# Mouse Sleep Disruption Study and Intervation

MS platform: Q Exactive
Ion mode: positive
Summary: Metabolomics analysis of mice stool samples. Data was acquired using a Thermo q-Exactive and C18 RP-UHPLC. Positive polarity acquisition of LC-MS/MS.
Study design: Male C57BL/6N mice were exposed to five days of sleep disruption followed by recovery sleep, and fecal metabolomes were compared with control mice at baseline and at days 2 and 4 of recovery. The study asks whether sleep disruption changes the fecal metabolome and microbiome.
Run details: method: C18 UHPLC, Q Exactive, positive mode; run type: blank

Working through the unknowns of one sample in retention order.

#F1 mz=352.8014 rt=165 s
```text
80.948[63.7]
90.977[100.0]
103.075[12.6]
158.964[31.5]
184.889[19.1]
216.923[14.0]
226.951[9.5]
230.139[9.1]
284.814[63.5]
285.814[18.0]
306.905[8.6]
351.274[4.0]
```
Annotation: Reads as inorganic or metal-containing ion. Confidence 0.80.

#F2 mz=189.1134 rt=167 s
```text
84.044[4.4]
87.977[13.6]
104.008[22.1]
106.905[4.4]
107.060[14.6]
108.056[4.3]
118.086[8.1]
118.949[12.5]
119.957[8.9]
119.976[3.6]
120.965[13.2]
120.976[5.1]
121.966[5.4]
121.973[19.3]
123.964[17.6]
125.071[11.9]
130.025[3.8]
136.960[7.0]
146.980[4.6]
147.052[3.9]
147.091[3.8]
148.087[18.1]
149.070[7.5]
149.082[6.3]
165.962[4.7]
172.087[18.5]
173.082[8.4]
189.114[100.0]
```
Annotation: Ion formula C10H13N4+; adduct and structure open. Possibly formed in the source.

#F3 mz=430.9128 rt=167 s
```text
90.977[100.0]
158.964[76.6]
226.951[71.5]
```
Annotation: Reads as inorganic or metal-containing ion. Confidence 0.80.

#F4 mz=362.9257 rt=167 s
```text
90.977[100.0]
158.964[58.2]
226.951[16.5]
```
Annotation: Reads as inorganic or metal-containing ion. Confidence 0.80.

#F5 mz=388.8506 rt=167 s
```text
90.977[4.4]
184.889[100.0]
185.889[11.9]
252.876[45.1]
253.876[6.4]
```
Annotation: Reads as inorganic or metal-containing ion. Confidence 0.80.

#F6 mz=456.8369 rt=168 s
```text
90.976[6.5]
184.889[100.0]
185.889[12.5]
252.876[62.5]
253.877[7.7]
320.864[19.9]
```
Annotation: Reads as inorganic or metal-containing ion. Confidence 0.80.

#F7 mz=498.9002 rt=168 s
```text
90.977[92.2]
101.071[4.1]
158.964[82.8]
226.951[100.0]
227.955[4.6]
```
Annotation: Likely salt cluster ion: C7H3O10F6Na6+. Confidence 0.96.

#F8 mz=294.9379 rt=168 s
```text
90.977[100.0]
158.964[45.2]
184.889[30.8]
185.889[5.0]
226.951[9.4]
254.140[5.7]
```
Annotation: Reads as inorganic or metal-containing ion. Confidence 0.80.

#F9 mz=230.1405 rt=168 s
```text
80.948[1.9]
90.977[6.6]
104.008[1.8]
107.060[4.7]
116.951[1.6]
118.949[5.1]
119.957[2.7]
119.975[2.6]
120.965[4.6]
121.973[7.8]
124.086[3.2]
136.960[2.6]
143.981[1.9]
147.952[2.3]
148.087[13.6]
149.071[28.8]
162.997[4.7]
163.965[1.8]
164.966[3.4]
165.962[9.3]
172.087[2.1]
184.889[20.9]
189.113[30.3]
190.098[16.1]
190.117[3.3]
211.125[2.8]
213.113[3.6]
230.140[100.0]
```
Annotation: Tentative composition C12H16N5+.

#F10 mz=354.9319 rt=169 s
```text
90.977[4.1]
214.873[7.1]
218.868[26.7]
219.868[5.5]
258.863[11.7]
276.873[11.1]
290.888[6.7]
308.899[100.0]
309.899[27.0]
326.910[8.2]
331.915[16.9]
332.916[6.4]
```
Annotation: Reads as inorganic or metal-containing ion. Confidence 0.80.

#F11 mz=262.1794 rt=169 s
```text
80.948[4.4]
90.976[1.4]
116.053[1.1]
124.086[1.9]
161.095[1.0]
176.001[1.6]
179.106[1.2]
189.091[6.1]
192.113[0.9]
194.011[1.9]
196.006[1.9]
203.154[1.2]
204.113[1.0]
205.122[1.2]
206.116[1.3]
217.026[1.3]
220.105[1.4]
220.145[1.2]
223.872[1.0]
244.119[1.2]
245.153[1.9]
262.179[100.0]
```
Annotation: Tentative composition C16H24NO2+.

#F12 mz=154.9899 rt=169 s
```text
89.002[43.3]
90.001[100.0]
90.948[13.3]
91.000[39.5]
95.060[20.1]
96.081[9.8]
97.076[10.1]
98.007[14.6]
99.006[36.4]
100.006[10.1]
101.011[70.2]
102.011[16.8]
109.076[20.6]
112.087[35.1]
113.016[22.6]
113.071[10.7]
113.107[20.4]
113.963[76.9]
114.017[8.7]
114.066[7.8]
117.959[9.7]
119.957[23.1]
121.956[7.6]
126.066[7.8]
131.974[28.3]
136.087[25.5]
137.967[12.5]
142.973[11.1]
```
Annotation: Likely iron adduct ion: FeC4H7N2O+. A better scan would help confirm this. Confidence 0.90.

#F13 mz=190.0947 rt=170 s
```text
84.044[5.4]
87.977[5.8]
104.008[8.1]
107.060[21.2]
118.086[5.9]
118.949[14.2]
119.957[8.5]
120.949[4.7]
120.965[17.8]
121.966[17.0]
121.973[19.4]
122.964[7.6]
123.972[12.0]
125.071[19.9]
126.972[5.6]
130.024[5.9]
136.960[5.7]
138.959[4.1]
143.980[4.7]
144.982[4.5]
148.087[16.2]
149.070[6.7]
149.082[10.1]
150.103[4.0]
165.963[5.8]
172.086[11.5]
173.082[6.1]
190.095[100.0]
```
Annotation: Formula: undetermined. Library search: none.

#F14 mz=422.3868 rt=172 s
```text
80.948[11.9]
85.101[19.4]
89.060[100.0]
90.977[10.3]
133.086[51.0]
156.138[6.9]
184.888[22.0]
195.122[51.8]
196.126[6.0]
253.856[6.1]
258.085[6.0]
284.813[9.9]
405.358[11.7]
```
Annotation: Tentatively 2-[2-[2-(2-pentadecoxyethoxy)ethoxy]ethoxy]ethanol, CCCCCCCCCCCCCCCOCCOCCOCCOCCO or a related isomer (C23H48O5, [M+NH4]+). Class: Organooxygen compounds. Confidence 0.52.
Peaks: 85.101 C6H13+; 156.138 C9H18NO+; 195.122 C8H19O5+; 405.358 C23H49O5+
Candidates for C23H48O5 [M+NH4]+, with the chance of each: 2-[2-[2-(2-pentadecoxyethoxy)ethoxy]ethoxy]ethanol, CCCCCCCCCCCCCCCOCCOCCOCCOCCO: 0.52; not listed: 0.48

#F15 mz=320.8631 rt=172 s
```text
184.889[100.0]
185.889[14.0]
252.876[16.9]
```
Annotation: Reads as inorganic or metal-containing ion. Confidence 0.80.

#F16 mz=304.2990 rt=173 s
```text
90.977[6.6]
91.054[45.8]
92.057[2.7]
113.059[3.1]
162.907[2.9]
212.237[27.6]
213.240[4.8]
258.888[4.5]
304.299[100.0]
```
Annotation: [M]+ of C21H38N: Benzododecinium, CCCCCCCCCCCC[N+](C)(C)Cc1ccccc1, or an isomer much like it. Class: Benzene and substituted derivatives. A better scan would help confirm this. Confidence 0.90.
Peaks: 91.054 C7H7+; 212.237 C14H30N+; 304.299 precursor
Candidates for C21H38N [M]+, with the chance of each: Benzododecinium, CCCCCCCCCCCC[N+](C)(C)Cc1ccccc1: 0.90; not listed: 0.10

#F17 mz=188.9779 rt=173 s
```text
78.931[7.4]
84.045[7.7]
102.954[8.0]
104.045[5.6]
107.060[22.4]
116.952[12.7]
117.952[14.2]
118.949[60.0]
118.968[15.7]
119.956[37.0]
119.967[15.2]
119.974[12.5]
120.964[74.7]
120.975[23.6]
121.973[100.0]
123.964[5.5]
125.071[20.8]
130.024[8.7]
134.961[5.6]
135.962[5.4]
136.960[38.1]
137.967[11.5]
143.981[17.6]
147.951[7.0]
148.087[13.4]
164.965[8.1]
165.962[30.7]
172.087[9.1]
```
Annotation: Reads as inorganic or metal-containing ion. Confidence 0.80.

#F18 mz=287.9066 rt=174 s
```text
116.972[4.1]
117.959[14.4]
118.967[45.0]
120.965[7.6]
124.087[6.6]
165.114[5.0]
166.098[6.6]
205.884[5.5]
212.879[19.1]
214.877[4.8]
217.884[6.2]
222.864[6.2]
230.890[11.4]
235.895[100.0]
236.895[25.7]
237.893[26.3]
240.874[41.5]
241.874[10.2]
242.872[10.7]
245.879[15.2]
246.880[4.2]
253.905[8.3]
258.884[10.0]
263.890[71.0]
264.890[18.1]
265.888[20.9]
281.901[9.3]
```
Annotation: Reads as inorganic or metal-containing ion. Confidence 0.80.

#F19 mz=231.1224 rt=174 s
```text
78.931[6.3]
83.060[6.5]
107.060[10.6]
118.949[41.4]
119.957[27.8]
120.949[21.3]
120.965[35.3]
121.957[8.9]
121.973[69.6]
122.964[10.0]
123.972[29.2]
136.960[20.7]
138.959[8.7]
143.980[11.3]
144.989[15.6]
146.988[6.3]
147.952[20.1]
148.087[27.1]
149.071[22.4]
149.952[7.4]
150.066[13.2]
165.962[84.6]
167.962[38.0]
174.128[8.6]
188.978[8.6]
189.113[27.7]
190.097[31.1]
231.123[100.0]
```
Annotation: Tentative composition C12H15N4O+. A better scan would help confirm this. Some main peaks are unassigned, so the spectrum may be mixed.
